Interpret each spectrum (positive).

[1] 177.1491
strong [10-100%]: [119.0496 59.0497 [C3H7O+ (loss of C6H14O2)]]
weak [0-10%]: [146.9616 135.9457 128.9511 117.0701 91.0543 88.0220 60.0530 58.0657]
Assignment: C9H21O3+; most likely C9H20O3 as [M+H]+. No structure assigned. Retention 3.1 min.
Chance of each structure for C9H20O3 [M+H]+: 1-(1-propoxypropan-2-yloxy)propan-2-ol, CCCOCC(C)OCC(C)O, p=0.21; something else, p=0.79

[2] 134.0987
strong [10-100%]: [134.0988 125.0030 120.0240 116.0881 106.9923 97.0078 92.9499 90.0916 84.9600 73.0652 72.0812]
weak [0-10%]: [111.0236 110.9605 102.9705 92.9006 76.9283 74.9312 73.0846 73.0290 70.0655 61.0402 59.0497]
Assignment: Mass differences fit H2O to 116.0881. By mass alone: 72.0812 C4H10N+. Retention 0.3 min.

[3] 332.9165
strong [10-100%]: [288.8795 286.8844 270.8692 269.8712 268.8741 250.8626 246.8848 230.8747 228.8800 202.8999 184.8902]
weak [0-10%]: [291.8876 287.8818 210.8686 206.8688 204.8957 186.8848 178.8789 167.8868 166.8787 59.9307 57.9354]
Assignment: Likely inorganic or metal-containing ion. Retention 8.4 min.

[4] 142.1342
strong [10-100%]: [142.1343 [C7H16N3+ precursor] 125.1077 [C7H13N2+ (loss of NH3)] 118.9677 116.9722 101.0712 100.0871 [C4H10N3+ (loss of C3H6)] 100.0508 99.0919 [C5H11N2+ (loss of C2H5N)] 98.0714 [C4H8N3+ (loss of C3H8)] 97.0763 [C5H9N2+ (loss of C2H7N)] 96.0558 95.0606 84.0810 [C5H10N+ (loss of C2H6N2)] 83.0607 [C4H7N2+ (loss of C3H9N)] 72.0812 [C4H10N+ (loss of C3H6N2)] 70.0656 [C4H8N+ (loss of C3H8N2)] 60.0450 59.0609 [C2H7N2+ (loss of C5H9N)] 56.0501 [C3H6N+ (loss of C4H10N2)]]
weak [0-10%]: [113.1076 [C6H13N2+ (loss of CH3N)] 111.0920 [C6H11N2+ (loss of CH5N)] 58.0657 [C3H8N+ (loss of C4H8N2)]]
Assignment: Ion formula C7H16N3+; adduct and structure open. Retention 8.1 min.

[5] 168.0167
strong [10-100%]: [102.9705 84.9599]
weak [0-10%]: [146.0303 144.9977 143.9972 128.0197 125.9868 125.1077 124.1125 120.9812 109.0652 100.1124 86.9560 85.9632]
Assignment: Likely inorganic or metal-containing ion. A better scan would help confirm this. Retention 0.3 min.

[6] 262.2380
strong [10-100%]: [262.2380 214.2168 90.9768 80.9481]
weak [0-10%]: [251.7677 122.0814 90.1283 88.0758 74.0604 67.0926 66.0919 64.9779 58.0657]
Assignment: Tentative composition C14H32NO3+. A better scan would help confirm this. Retention 3.8 min.

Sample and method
Acquired on: Q Exactive
Sample: run type: blank
Project: U19 T1000 Serum Untargeted Metabolomics
